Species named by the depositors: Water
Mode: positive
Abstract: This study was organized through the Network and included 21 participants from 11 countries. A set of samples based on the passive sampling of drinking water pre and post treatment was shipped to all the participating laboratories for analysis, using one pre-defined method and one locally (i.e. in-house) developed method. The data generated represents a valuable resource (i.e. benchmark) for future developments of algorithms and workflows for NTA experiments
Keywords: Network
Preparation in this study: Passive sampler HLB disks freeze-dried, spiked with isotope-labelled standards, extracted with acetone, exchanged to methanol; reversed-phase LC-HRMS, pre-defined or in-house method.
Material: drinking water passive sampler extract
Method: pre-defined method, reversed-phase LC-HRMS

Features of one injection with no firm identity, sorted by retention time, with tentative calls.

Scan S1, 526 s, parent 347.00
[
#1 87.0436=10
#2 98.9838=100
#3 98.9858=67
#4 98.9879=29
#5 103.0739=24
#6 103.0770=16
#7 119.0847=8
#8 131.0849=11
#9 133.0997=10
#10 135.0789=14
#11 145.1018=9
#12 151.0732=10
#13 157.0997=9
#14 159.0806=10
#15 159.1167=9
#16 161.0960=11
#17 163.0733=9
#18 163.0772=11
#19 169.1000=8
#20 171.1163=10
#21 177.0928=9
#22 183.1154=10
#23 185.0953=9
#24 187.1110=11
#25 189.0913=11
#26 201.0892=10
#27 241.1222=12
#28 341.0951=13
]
Unknown.

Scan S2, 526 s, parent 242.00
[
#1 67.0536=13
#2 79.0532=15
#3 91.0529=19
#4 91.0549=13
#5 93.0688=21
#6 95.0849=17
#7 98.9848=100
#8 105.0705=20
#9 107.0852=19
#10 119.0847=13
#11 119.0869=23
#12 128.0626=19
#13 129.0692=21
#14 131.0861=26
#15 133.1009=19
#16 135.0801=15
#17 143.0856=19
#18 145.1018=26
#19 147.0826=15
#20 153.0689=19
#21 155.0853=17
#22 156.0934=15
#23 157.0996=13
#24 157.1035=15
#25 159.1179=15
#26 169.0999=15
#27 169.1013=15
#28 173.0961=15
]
No confident match or formula.

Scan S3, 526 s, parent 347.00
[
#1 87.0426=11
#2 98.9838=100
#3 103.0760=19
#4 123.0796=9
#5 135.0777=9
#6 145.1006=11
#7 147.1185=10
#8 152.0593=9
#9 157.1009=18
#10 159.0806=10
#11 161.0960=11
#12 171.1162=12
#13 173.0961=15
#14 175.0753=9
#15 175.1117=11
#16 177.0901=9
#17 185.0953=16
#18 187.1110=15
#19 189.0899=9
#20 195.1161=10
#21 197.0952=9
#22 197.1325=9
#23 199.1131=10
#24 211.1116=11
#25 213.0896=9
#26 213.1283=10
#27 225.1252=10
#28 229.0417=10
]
Not annotated.

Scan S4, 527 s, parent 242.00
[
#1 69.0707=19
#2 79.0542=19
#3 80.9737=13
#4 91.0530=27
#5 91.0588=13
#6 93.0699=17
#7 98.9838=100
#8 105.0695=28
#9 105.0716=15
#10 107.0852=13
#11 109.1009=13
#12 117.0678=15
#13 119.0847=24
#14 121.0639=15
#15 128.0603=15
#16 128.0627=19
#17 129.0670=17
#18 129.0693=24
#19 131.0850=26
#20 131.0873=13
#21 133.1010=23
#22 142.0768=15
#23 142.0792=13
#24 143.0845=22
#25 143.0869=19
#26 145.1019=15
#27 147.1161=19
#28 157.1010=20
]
Unknown.

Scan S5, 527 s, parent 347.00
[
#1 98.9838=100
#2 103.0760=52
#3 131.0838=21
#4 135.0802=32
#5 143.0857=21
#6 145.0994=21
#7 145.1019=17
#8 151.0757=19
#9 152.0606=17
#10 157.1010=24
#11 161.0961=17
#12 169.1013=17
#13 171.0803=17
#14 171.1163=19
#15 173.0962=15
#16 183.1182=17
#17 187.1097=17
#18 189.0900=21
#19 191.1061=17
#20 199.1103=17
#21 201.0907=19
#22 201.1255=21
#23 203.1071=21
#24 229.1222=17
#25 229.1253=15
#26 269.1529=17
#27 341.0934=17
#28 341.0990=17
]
Fragments with one fitting formula: 143.0857 C11H11+.

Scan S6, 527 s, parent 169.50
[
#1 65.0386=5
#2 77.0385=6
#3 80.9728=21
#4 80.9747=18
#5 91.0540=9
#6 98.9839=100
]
Unassigned.

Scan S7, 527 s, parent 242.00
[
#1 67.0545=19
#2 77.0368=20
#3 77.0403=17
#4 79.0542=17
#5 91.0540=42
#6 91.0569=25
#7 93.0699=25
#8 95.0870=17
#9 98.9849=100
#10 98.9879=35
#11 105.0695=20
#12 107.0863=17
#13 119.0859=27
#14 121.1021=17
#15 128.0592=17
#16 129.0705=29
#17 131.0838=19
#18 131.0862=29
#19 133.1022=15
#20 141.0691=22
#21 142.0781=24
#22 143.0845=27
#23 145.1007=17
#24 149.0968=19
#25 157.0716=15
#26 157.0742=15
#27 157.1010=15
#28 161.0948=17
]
No confident match or formula.

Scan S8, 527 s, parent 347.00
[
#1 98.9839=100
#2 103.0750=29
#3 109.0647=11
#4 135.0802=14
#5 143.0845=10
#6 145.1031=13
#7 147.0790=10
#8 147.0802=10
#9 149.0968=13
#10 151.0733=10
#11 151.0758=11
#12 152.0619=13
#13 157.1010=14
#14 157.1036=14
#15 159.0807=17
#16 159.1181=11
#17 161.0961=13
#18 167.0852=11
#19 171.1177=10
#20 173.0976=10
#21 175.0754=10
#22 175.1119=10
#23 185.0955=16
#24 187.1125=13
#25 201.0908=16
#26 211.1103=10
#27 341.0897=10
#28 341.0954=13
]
Fragments with one fitting formula: 109.0647 C7H9O+, 103.0750 C5H11O2+.

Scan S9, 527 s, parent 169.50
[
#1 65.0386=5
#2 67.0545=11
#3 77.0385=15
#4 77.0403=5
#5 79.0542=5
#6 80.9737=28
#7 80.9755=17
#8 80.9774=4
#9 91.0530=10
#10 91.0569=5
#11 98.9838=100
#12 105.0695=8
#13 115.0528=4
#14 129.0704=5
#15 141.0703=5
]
No annotation.

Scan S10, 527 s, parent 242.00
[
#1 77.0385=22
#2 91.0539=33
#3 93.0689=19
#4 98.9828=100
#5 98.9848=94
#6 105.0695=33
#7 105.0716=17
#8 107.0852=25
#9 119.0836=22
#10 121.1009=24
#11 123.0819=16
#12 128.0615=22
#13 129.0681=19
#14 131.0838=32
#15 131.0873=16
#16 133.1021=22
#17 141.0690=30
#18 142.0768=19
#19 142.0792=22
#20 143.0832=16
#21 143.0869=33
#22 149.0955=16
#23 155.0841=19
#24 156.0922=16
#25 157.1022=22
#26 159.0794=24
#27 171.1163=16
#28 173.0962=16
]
Unknown.

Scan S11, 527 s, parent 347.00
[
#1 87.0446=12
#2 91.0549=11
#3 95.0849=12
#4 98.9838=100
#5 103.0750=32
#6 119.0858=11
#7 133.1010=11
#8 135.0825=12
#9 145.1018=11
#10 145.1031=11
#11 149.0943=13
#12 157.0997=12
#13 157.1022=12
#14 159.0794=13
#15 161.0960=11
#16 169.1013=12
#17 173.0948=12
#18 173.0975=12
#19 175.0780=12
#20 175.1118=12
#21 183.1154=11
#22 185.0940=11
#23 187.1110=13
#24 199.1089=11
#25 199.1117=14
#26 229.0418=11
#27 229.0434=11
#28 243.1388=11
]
Fragments with one fitting formula: 119.0858 C9H11+, 103.0750 C5H11O2+, 87.0446 C4H7O2+.

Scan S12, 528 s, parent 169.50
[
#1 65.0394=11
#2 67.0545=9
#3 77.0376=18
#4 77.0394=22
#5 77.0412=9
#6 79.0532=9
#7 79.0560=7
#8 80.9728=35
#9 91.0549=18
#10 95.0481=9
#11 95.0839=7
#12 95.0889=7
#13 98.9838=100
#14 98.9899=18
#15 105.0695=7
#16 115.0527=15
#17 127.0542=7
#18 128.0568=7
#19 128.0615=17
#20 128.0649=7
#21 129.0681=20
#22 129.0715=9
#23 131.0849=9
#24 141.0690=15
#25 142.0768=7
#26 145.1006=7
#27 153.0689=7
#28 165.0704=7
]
No annotation.

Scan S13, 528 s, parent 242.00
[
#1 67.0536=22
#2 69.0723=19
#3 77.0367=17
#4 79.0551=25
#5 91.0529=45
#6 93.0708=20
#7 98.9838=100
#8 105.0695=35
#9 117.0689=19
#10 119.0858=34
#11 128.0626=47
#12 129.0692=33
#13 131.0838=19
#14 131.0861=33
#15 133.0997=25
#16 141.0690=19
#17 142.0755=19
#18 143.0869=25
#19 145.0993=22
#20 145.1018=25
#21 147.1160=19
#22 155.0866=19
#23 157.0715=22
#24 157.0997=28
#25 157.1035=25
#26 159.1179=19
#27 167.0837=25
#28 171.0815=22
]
Unassigned.

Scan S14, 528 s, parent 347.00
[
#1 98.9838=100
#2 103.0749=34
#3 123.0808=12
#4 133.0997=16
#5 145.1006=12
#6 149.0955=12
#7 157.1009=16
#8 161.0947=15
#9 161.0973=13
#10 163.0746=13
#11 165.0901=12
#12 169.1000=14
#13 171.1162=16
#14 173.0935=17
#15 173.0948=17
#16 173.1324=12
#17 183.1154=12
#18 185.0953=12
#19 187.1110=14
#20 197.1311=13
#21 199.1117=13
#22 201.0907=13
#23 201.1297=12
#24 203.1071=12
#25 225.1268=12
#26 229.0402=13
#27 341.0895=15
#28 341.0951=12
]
Fragments with one fitting formula: 123.0808 C8H11O+.

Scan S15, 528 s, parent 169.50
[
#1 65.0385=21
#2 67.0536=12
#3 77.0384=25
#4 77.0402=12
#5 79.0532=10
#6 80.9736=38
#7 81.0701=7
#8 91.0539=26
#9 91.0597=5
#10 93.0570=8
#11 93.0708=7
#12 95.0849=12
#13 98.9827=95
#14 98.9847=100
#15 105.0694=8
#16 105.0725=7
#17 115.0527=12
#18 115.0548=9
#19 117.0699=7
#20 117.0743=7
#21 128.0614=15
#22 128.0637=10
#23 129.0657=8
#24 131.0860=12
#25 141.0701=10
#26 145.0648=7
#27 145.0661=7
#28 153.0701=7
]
Unknown.
